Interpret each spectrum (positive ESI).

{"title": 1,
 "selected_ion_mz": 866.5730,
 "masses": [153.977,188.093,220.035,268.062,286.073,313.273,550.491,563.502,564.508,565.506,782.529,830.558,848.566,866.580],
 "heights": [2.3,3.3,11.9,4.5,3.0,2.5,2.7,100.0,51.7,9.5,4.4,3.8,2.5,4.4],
 "assignment": ["","","C7H11NO5P+","C15H10NO4+","","","","","C32H71NO4P+","","C43H77NO9P+","","","C44H85NO13P+ precursor"]}
Annotation: Tentative composition C44H85NO13P+. Confidence 0.66. Eluted at 11.1 min.

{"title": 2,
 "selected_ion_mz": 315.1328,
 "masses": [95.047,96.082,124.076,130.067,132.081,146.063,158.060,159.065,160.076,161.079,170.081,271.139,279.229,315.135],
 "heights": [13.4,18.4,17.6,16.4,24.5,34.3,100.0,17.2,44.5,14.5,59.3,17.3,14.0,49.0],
 "assignment": ["","C6H10N+","C7H10NO+","","C9H10N+","","C10H8NO+","","C10H10NO+","","C8H12NO3+","","","C17H19N2O4+ precursor"]}
Annotation: Tentative composition C17H19N2O4+. This scan alone may not settle the call. Confidence 0.72. Eluted at 10.8 min.

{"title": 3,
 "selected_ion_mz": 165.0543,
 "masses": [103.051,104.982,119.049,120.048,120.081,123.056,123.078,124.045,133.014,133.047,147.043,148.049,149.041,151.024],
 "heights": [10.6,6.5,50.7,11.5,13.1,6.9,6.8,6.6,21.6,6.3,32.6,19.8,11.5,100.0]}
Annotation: Precursor loses H2O to 147.043, CH2O2 to 119.049. Eluted at 9.4 min.

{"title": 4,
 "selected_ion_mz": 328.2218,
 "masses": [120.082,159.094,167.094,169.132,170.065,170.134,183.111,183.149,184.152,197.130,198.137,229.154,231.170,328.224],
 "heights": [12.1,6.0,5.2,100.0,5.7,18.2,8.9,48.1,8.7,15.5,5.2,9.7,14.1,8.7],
 "assignment": ["C8H10N+","","","C9H17N2O+","","","C9H15N2O2+","C10H19N2O+","","","","C11H21N2O3+","C11H23N2O3+","C16H30N3O4+ precursor"]}
Annotation: Tentative composition C16H30N3O4+. This scan alone may not settle the call. Confidence 0.71. Eluted at 8.6 min.
Candidates for C16H29N3O4 [M+H]+, with the chance of each: 24% Diprotin B, CC(C)CC(NC(=O)C1CCCN1C(=O)C(N)C(C)C)C(=O)O; 21% CCC(C)C(NC(=O)C1CCCN1C(=O)C(N)C(C)C)C(=O)O; 4% Ile-Pro-Val, CCC(C)C(N)C(=O)N1CCCC1C(=O)NC(C(=O)O)C(C)C; 51% none of these

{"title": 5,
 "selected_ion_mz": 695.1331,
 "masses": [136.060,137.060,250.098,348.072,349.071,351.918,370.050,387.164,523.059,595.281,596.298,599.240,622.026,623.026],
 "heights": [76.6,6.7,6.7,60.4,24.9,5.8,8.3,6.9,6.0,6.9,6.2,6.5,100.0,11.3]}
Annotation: Tentative composition C20H29N10O14P2+. Confidence 0.81. Eluted at 7.2 min.

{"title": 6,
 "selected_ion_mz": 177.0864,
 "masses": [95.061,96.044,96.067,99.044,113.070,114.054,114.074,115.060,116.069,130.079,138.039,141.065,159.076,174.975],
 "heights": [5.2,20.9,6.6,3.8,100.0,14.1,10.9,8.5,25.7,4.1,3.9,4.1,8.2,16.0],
 "assignment": ["C5H7N2+","C5H6NO+","","","C5H9N2O+","C5H8NO2+","","","C5H10NO2+","","","C6H9N2O2+","C6H11N2O3+",""]}
Annotation: Likely formula C6H12N2O4 ([M+H]+, ion C6H13N2O4+). Confidence 0.81. Eluted at 1.5 min.
Candidates for C6H12N2O4 [M+H]+, with the chance of each: 6% Glycyl-dl-threonine, CC(O)C(NC(=O)CN)C(=O)O; 4% NC1C(=O)C(O)C(O)C(N)C1O (in silico); 90% none of these

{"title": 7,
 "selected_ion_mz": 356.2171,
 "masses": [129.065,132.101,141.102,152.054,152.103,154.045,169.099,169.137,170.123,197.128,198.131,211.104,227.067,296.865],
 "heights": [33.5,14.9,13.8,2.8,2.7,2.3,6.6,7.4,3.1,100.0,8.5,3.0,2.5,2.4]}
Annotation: Candidate ion formulas, none certain: C17H30N3O5+ (score 0.14, explains 77%). Eluted at 9.5 min.

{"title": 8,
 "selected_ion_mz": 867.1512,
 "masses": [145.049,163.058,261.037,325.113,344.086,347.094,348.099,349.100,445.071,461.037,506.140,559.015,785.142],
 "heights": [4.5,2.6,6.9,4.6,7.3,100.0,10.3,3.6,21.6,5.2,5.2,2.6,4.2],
 "assignment": ["C6H9O4+","","","","","","","","","","","",""]}
Annotation: Tentative composition C24H46NaO28P2+. Confidence 0.58. Eluted at 6.0 min.
Candidates for C12H23O14P [2M+Na]+, with the chance of each: 14% maltose 1-phosphate, O=P(O)(O)OC1OC(CO)C(OC2OC(CO)C(O)C(O)C2O)C(O)C1O; 8% O=P(O)(O)OC1OC(CO)C(O)C(O)C1OC1OC(CO)C(O)C(O)C1O; 4% O=P(O)(O)OC1OC(COC2OC(CO)C(O)C(O)C2O)C(O)C(O)C1O; 74% none of these

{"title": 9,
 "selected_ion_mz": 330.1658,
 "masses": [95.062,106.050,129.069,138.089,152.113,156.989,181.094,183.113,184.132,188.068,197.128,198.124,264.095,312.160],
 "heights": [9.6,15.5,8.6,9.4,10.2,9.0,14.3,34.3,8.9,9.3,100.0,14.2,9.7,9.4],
 "assignment": ["C5H7N2+","C3H8NO3+","C10H9+","C3H12N3O3+","","C4HN2O5+","","C9H15N2O2+","C10H18NO2+","C6H10N3O4+","C10H17N2O2+","C9H16N3O2+","C12H14N3O4+",""]}
Annotation: Tentative composition C14H24N3O6+. Confidence 0.58. Eluted at 9.1 min.

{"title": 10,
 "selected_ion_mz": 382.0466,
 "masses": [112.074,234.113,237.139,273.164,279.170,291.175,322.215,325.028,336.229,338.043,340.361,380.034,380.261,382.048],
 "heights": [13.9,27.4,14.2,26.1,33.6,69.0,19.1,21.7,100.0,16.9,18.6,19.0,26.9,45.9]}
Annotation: The ion is C16H13N3NaO5S+. Another ion of the same compound would help confirm this. Eluted at 12.8 min.

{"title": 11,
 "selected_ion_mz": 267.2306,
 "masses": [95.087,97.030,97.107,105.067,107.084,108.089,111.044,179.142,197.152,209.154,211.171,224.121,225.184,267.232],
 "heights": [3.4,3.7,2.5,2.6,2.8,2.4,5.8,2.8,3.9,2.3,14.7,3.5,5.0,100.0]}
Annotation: Precursor loses C3H6 to 225.184. Small ions: 95.087 C7H11+. Candidate ion formulas, none certain: C17H31O2+ (score 0.34, explains 61%). Eluted at 11.4 min.

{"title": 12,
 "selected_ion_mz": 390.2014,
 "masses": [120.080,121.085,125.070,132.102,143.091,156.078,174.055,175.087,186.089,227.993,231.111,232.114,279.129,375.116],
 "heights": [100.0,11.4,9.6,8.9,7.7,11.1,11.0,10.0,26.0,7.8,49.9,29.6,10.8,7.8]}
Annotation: Unassigned. Eluted at 9.8 min.

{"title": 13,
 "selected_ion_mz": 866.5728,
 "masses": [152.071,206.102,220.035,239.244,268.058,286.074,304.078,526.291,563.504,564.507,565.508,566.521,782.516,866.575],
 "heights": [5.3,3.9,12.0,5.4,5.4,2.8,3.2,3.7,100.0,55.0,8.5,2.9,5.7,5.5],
 "assignment": ["C8H10NO2+","","C7H11NO5P+","","","","","","C36H67O4+","C32H71NO4P+","","","C39H77NO12P+","C44H85NO13P+ precursor"]}
Annotation: Tentative composition C44H85NO13P+. Confidence 0.66. Eluted at 18.8 min.

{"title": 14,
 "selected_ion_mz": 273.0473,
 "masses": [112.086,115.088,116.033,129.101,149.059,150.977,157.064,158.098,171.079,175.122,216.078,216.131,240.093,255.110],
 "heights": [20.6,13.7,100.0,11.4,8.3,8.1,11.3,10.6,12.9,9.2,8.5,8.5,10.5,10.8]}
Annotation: Small ions: 116.033 C4H6NO3+, 115.088 C5H11N2O+. Eluted at 2.4 min.

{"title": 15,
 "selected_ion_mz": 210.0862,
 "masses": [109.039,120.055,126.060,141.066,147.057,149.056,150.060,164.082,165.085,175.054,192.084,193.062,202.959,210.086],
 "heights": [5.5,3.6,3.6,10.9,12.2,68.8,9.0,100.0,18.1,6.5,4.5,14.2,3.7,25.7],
 "assignment": ["C5H5N2O+","","","C6H9N2O2+","C8H7N2O+","","","C8H10N3O+","","","","C9H9N2O3+","","C9H12N3O3+ precursor"]}
Annotation: Likely formula C9H11N3O3 ([M+H]+, ion C9H12N3O3+). This scan alone may not settle the call. Confidence 0.77. Eluted at 2.6 min.

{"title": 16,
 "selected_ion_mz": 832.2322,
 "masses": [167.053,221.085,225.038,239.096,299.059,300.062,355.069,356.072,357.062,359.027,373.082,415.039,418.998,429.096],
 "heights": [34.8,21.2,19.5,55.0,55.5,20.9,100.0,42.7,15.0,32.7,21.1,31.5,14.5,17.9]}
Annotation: Likely siloxane background ion. This scan alone may not settle the call. Confidence 0.87. Eluted at 19.1 min.

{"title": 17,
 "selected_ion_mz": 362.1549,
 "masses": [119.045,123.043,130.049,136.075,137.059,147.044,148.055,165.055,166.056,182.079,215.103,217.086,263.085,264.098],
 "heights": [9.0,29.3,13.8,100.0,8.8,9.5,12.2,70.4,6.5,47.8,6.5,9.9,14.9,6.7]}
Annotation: Candidate ion formulas, none certain: C18H24N3O3S+ (score 0.16, explains 94%). Eluted at 3.6 min.

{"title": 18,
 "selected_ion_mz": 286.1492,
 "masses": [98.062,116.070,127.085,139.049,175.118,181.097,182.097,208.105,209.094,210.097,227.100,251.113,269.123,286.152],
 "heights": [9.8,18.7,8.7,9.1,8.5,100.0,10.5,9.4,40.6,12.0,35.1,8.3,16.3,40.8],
 "assignment": ["C5H8NO+","C5H10NO2+","","C6H7N2O2+","C6H15N4O2+","C9H13N2O2+","","C5H14N5O4+","C10H13N2O3+","","","C11H15N4O3+","C11H17N4O4+","C11H20N5O4+ precursor"]}
Annotation: Tentative composition C11H20N5O4+. Confidence 0.58. Eluted at 2.0 min.
Candidates for C11H19N5O4 [M+H]+, with the chance of each: 29% NC(N)=NCCCC(NC(=O)C1CCC(=O)N1)C(=O)O; 4% cyclo(L-arginyl-glutamyl), N=C(N)NCCCC1NC(=O)C(CCC(=O)O)NC1=O; 67% none of these

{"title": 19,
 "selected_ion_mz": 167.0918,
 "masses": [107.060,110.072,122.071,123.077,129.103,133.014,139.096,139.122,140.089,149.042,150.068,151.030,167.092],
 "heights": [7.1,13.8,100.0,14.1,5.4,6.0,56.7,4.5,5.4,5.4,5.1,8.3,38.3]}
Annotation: Precursor loses CO to 139.096, CH3NO to 122.071. Candidate ion formulas, none certain: C7H11N4O+ (score 0.80, explains 54%). The first would be C7H10N4O as [M+H]+. If C7H11N4O+: main product ions: 139.096 C6H11N4+, 122.071 C6H8N3+, 110.072 C5H8N3+, 107.060 C6H7N2+. Eluted at 1.7 min.

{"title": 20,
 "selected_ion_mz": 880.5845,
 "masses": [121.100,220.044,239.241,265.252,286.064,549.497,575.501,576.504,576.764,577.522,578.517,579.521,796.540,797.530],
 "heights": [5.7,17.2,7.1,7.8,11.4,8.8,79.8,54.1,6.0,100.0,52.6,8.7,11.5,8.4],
 "assignment": ["C9H13+","","","C18H33O+","","C32H70O4P+","","","","C37H69O4+","C36H68NO4+","","","C44H78O10P+"]}
Annotation: Tentative composition C45H87NO13P+. This spectrum alone may not be enough to confirm it. Confidence 0.62. Eluted at 19.2 min.
Candidates for C45H86NO13P [M+H]+, with the chance of each: 21% CCCCCCCCC=CCCCCCCCC(=O)OC(COC(=O)CCCCCCCCCCCCCCC)COP(=O)(O)OCCNCC1(O)OCC(O)C(O)C1O; 79% none of these

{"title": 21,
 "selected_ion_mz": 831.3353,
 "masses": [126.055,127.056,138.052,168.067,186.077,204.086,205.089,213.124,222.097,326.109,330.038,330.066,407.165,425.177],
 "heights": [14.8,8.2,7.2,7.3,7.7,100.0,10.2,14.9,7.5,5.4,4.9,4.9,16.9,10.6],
 "assignment": ["C6H8NO2+","C10H7+","","C8H10NO3+","C8H12NO4+","C8H14NO5+","","C10H17N2O3+","C8H16NO6+","C11H20NO10+","","","",""]}
Annotation: Tentative composition C32H55N4O21+. Confidence 0.58. Eluted at 2.7 min.
Candidates for C32H54N4O21 [M+H]+, with the chance of each: 20% CC(=O)NC1C(OCC2OC(O)C(NC(C)=O)C(OC3OC(CO)C(O)C(O)C3NC(C)=O)C2OC2OC(CO)C(O)C(O)C2NC(C)=O)OC(CO)C(O)C1O; 13% N,N',N'',N'''-tetraacetylchitotetraose, CC(=O)NC1C(O)OC(CO)C(OC2OC(CO)C(OC3OC(CO)C(OC4OC(CO)C(O)C(O)C4NC(C)=O)C(O)C3NC(C)=O)C(O)C2NC(C)=O)C1O; 7% CC(=O)NC1C(O)OC(CO)C(OC2OC(COC3OC(CO)C(O)C(O)C3NC(C)=O)C(O)C(OC3OC(CO)C(O)C(O)C3NC(C)=O)C2NC(C)=O)C1O; 60% none of these

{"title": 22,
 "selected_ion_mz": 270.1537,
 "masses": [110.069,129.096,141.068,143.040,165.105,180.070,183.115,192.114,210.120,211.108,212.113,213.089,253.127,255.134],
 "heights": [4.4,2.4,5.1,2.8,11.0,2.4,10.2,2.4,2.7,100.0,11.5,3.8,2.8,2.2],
 "assignment": ["","","","","","","","","","C10H15N2O3+","","","",""]}
Annotation: Tentative composition C11H20N5O3+. This scan alone may not settle the call. Confidence 0.73. Eluted at 2.7 min.

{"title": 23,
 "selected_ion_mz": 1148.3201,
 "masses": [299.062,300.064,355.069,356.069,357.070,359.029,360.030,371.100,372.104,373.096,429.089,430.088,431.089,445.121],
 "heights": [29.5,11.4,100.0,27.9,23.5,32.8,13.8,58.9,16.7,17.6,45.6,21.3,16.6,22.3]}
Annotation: Likely siloxane background ion. Confidence 0.95. Eluted at 12.8 min.

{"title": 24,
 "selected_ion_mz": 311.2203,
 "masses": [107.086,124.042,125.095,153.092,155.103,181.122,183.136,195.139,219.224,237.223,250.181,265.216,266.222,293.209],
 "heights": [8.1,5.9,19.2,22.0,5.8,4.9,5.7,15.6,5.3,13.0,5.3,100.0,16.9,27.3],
 "assignment": ["C8H11+","","C8H13O+","C9H13O2+","","C11H17O2+","C11H19O2+","C12H19O2+","","C16H29O+","","C17H29O2+","","C18H29O3+"]}
Annotation: Likely formula C18H30O4 ([M+H]+, ion C18H31O4+). Confidence 0.76. Eluted at 11.2 min.

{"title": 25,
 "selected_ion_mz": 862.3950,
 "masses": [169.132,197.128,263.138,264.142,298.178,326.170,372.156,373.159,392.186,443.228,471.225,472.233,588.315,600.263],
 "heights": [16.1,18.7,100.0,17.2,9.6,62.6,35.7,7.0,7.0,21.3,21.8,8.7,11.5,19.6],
 "assignment": ["","C10H17N2O2+","","","","","","","","","","","",""]}
Annotation: Likely formula C43H55N7O12 ([M+H]+, ion C43H56N7O12+). Confidence 0.79. Eluted at 9.7 min.

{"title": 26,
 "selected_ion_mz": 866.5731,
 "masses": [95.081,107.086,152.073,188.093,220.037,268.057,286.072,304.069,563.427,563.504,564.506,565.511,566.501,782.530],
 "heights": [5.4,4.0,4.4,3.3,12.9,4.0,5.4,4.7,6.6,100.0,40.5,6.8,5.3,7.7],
 "assignment": ["","","","","","","","C11H14NO9+","C34H59O6+","C36H67O4+","","","","C43H77NO9P+"]}
Annotation: Tentative composition C44H85NO13P+. Confidence 0.66. Eluted at 12.3 min.

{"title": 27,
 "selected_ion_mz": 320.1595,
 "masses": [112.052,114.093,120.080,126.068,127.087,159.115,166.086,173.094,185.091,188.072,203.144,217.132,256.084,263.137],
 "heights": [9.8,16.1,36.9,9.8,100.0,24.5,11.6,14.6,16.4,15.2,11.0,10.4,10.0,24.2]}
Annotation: Small ions: 114.093 C6H12NO+. Candidate ion formulas, none certain: C16H22N3O4+ (score 0.25, explains 85%). Eluted at 8.5 min.

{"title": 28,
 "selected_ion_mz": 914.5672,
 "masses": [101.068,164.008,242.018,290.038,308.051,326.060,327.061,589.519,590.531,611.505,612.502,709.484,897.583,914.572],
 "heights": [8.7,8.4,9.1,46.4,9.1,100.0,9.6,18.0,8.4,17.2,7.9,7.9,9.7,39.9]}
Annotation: Tentative composition C46H86NNaO13P+. Another ion of the same compound would help confirm this. Eluted at 19.4 min.

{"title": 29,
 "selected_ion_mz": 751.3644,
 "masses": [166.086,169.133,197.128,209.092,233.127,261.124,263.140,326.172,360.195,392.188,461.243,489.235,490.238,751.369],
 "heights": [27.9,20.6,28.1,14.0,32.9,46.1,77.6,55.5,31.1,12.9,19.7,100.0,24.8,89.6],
 "assignment": ["C9H12NO2+","C9H17N2O+","C10H17N2O2+","C10H13N2O3+","C13H17N2O2+","C14H17N2O3+","C14H19N2O3+","","","","","","","C38H51N6O10+ precursor"]}
Annotation: [M+H]+ of C38H50N6O10; probably CC(C)C(NC(=O)C1CCCN1C(=O)C(N)Cc1ccc(O)cc1)C(=O)NC(CCC(=O)O)C(=O)N1CCCC1C(=O)NC(Cc1ccccc1)C(=O)O or a near isomer. Class: Carboxylic acids and derivatives. Confidence 0.78. Eluted at 8.8 min.
Candidates for C38H50N6O10 [M+H]+, with the chance of each: 78% CC(C)C(NC(=O)C1CCCN1C(=O)C(N)Cc1ccc(O)cc1)C(=O)NC(CCC(=O)O)C(=O)N1CCCC1C(=O)NC(Cc1ccccc1)C(=O)O; 22% none of these

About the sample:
Source given for the study: Colostethus panamansis
Mass spectrometer: maXis
Study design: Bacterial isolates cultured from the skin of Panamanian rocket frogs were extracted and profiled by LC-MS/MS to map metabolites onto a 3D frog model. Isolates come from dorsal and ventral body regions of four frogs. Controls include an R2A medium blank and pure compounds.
This injection: medium: R2A broth; extract: ethyl acetate; setting: dorsal skin
Data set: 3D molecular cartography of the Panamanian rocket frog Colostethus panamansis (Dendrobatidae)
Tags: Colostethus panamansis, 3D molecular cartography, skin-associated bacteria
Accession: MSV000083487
